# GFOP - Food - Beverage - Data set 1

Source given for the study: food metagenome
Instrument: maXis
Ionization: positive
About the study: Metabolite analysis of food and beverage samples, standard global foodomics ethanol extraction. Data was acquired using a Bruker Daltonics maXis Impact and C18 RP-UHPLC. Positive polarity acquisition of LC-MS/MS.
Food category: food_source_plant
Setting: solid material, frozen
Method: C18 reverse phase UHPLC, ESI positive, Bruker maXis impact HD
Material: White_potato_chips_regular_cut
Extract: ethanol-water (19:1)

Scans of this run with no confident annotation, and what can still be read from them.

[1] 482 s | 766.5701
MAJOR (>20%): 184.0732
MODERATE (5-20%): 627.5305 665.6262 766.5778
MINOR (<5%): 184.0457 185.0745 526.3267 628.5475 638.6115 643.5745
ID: Best ion formula, uncertain: C44H81NO7P+. Class: Glycerophospholipids. Estimated probability 0.87.
Peaks:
m/z 184.0732 C5H15NO4P+
m/z 766.5778 C44H81NO7P+ (precursor)

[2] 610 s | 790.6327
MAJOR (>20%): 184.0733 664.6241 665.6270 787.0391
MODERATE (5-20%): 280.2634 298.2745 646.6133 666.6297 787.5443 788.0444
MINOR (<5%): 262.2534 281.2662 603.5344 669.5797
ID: Composition C44H89NO8P+; not identified further. This scan alone may not settle the call. Estimated probability 0.91.
Peaks:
m/z 184.0733 C5H15NO4P+
m/z 280.2634 C18H34NO+
m/z 298.2745 C18H36NO2+
m/z 646.6133 C42H80NO3+
m/z 664.6241 C42H82NO4+

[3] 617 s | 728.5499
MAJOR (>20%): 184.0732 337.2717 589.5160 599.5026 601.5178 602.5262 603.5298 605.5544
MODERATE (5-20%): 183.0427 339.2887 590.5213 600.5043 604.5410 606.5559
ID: A weak lead: PE O-36:4, C41H76NO7P, [M+H]+. The selected precursor is its M+2 isotope peak. Estimated probability 0.56.

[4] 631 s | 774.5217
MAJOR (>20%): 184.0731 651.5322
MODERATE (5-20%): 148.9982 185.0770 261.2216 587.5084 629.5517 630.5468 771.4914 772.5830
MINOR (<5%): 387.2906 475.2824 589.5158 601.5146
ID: Best ion formula, uncertain: C39H78NNaO10P+. This ion alone may not settle the call. Estimated probability 0.53.
Peaks:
m/z 148.9982 C2H7NaO4P+
m/z 261.2216 C18H29O+
m/z 387.2906 C25H39O3+
m/z 475.2824 C24H44O7P+
m/z 601.5146 C37H70NaO4+
m/z 651.5322 C36H76O7P+

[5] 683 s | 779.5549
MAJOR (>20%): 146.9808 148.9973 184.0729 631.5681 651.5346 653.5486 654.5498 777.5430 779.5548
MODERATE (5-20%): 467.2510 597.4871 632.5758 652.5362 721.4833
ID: Ion C43H81NaO8P+, likely [M+Na]+ of C43H81O8P; structure open. Class: Glycerophospholipids. Estimated probability 0.74.
Peaks:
m/z 146.9808 C2H5NaO4P+
m/z 148.9973 C2H7NaO4P+
m/z 184.0729 C9H12O4+•
m/z 467.2510 C23H41NaO6P+
m/z 631.5681 C41H75O4+
m/z 779.5548 C43H81NaO8P+ (precursor)
Candidates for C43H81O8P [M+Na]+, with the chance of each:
CCCCCC=CCC=CCCCCCCCC(=O)OC(COC(=O)CCCCCCCCCCCCCCCCCCC)COP(=O)(O)OCC 26%
CCCCCC=CCC=CCCCCCCCC(=O)OCC(COP(=O)(O)OCC)OC(=O)CCCCCCCCCCCCCCCCCCC (in silico) 10%
CCCCCC=CCC=CCCCCCCCCCCCC(=O)OC(COC(=O)CCCCCCCCCCCCCCC)COP(=O)(O)OCC 5%
something else 59%

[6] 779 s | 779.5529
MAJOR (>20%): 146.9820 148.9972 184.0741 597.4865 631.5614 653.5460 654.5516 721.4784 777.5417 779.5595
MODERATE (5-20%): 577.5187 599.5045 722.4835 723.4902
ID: Ion C43H81NaO8P+, likely [M+Na]+ of C43H81O8P; structure open. Class: Glycerophospholipids. Estimated probability 0.74.
Peaks:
m/z 146.9820 C2H5NaO4P+
m/z 148.9972 C2H7NaO4P+
m/z 599.5045 C39H67O4+
m/z 631.5614 C39H76NaO4+
m/z 721.4784 C39H71NaO8P+ loss of C4H10
m/z 722.4835 C39H72NaO8P+•
m/z 723.4902 C39H73NaO8P+ loss of C4H8
m/z 779.5595 C43H81NaO8P+ (precursor)
Candidates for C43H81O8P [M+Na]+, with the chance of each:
CCCCCC=CCC=CCCCCCCCC(=O)OC(COC(=O)CCCCCCCCCCCCCCCCCCC)COP(=O)(O)OCC 26%
CCCCCC=CCC=CCCCCCCCC(=O)OCC(COP(=O)(O)OCC)OC(=O)CCCCCCCCCCCCCCCCCCC (in silico) 10%
CCCCCC=CCC=CCCCCCCCCCCCC(=O)OC(COC(=O)CCCCCCCCCCCCCCC)COP(=O)(O)OCC 5%
something else 59%
